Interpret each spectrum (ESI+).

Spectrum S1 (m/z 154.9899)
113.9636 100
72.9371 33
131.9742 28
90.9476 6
Reads as inorganic or metal-containing ion. Retention time: 2.4 min.

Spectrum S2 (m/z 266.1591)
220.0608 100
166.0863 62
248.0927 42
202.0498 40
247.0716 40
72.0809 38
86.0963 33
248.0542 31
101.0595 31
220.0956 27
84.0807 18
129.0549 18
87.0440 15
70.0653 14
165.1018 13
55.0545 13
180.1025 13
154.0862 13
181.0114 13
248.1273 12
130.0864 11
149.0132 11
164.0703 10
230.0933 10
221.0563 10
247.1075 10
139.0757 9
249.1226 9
Tentative composition C11H24NO6+. The call may need more than this one scan. Retention time: 2.4 min.

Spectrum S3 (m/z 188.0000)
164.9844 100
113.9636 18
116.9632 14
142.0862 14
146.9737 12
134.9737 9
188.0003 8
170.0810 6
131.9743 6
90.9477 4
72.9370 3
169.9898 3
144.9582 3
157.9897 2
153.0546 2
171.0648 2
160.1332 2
Reads as inorganic or metal-containing ion. Retention time: 2.4 min.

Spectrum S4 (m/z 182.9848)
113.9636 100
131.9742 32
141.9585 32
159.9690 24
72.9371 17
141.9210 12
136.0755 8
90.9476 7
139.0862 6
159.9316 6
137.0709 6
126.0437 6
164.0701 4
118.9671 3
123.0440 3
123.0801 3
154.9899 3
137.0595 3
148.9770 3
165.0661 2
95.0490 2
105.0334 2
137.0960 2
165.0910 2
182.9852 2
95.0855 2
Reads as inorganic or metal-containing ion. Retention time: 2.4 min.

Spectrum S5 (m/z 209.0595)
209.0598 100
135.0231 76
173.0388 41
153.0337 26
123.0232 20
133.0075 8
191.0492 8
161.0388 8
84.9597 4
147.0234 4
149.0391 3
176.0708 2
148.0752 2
Mass differences fit H2O to 191.0492, 2 H2O to 173.0388. Tentative formulas, best first: C14H9O2+ 0.78. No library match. Retention time: 2.4 min.

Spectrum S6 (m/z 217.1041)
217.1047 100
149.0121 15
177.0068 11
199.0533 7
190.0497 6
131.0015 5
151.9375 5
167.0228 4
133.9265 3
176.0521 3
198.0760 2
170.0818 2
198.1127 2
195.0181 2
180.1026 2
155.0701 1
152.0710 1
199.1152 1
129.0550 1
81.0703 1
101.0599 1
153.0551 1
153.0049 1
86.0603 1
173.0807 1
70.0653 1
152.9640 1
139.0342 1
Ion formula C8H18NaO5+; adduct and structure open. This ion alone may not settle the call. Retention time: 2.4 min.

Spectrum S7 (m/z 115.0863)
115.0865 100 C5H11N2O+ precursor
58.0654 22 C3H8N+ loss of C2H3NO
87.0916 14 C4H11N2+ loss of CO
56.0498 3 C3H6N+ loss of C2H5NO
[M+H]+ of C5H10N2O; best candidate, uncertain: 1,3-Dimethyl-2-imidazolidinone, CN1CCN(C)C1=O. Retention time: 2.4 min.
Chance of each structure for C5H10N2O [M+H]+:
1,3-Dimethyl-2-imidazolidinone, CN1CCN(C)C1=O 0.68
1-methylpiperazin-2-one, CN1CCNCC1=O 0.07
other 0.25

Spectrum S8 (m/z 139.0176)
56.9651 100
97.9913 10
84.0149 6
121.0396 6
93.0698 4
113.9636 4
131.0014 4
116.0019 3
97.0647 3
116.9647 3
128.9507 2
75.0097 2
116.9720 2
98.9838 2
Likely calcium adduct ion: CaC4H7N2O+. Retention time: 2.5 min.

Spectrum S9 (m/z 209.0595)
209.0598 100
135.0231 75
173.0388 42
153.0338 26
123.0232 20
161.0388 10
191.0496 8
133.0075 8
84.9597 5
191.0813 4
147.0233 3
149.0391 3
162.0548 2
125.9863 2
Mass differences fit H2O to 191.0496, 2 H2O to 173.0388. Tentative formulas, best first: C14H9O2+ 0.84. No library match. Retention time: 2.5 min.

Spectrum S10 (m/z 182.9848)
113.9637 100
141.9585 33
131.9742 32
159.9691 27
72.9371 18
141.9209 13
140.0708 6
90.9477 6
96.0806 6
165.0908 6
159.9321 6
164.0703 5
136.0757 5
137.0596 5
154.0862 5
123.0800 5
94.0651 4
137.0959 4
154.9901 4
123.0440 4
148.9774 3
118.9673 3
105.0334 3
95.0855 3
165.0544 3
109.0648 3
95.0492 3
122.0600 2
Reads as inorganic or metal-containing ion. Retention time: 2.5 min.

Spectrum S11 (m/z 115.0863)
115.0865 100 C5H11N2O+ precursor
58.0654 22 C3H8N+ loss of C2H3NO
87.0916 15 C4H11N2+ loss of CO
56.0498 3 C3H6N+ loss of C2H5NO
[M+H]+ of C5H10N2O; best candidate, uncertain: 1,3-Dimethyl-2-imidazolidinone, CN1CCN(C)C1=O. Retention time: 2.5 min.
Chance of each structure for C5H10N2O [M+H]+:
1,3-Dimethyl-2-imidazolidinone, CN1CCN(C)C1=O 0.68
1-methylpiperazin-2-one, CN1CCNCC1=O 0.07
other 0.25

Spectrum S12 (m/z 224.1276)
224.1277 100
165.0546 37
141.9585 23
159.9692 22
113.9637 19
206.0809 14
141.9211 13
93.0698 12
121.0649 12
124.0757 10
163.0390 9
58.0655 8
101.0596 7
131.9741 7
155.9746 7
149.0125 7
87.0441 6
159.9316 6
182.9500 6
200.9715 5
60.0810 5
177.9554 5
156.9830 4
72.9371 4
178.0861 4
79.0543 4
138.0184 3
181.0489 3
Tentative composition C12H18NO3+. This scan alone may not settle the call. Retention time: 2.5 min.

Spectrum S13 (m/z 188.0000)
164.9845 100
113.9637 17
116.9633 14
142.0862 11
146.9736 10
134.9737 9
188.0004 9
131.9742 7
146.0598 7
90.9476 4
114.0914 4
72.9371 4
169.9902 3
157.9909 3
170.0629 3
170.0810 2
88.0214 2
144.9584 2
Reads as inorganic or metal-containing ion. Retention time: 2.5 min.

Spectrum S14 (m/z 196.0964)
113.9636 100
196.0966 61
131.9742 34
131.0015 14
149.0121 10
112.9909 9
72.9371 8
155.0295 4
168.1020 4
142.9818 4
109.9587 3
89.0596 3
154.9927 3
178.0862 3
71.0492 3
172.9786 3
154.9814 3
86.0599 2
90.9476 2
Tentative composition C10H14NO3+. This scan alone may not settle the call. Some main peaks are unassigned, so the spectrum may be mixed. Retention time: 2.6 min.

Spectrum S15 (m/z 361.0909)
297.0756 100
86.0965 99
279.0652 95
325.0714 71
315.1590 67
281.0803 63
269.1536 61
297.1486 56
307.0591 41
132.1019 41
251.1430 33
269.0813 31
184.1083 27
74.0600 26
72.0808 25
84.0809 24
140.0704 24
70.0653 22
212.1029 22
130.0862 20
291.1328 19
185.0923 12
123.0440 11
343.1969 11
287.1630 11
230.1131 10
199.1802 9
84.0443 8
Mass differences fit 2 H2O to 325.0714, CH2O2 + H2O to 297.0756. Small ions: 140.0704 C7H10NO2+, 132.1019 C6H14NO2+, 130.0862 C6H12NO2+, 123.0440 C7H7O2+, 86.0965 C5H12N+, 84.0809 C5H10N+, 84.0443 C4H6NO+, 74.0600 C3H8NO+, 72.0808 C4H10N+, 70.0653 C4H8N+. No formula scored well. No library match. Retention time: 2.6 min.

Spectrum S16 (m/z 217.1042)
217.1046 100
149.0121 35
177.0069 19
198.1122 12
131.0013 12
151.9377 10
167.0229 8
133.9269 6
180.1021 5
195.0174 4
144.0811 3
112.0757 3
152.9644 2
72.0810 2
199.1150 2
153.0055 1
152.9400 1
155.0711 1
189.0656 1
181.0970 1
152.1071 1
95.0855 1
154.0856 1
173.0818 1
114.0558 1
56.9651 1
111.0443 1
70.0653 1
Ion formula C8H18NaO5+; adduct and structure open. This ion alone may not settle the call. Retention time: 2.6 min.

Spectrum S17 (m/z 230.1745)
230.1748 100 C12H24NO3+ precursor
212.1642 30 C12H22NO2+ loss of H2O
116.0706 19 C5H10NO2+
70.0652 13 C4H8N+
86.0964 13 C5H12N+
184.0966 9
194.1538 5 C12H20NO+ loss of 2 H2O
166.0860 4
209.0595 3
212.0917 3
164.9847 3
138.0912 2
194.0811 2
199.0078 2
117.0739 2
212.0735 1
100.0757 1 C5H10NO+
87.0997 1
188.0005 1
167.0704 1
156.1020 1
Tentative composition C12H24NO3+. Retention time: 2.6 min.
Chance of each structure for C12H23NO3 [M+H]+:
CC1NC(CCCCCC(=O)O)CCC1O 0.11
other 0.89

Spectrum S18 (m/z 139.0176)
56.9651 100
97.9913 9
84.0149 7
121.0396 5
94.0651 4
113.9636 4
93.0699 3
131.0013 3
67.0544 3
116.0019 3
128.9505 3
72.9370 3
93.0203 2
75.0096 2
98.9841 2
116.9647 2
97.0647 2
Likely calcium adduct ion: CaC4H7N2O+. Retention time: 2.6 min.

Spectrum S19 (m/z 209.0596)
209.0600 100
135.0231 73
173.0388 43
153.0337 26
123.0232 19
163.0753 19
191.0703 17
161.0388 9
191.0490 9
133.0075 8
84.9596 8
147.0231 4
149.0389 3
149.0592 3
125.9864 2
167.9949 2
Tentative composition C14H9O2+. This scan alone may not settle the call. Retention time: 2.6 min.

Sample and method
Source: Ovis aries
Mass spectrometer: Q Exactive
Material: feces
Extract: 50% methanol
Method: LC-MS/MS, Q Exactive, DDA
Data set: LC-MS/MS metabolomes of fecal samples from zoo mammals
Tags: Feces
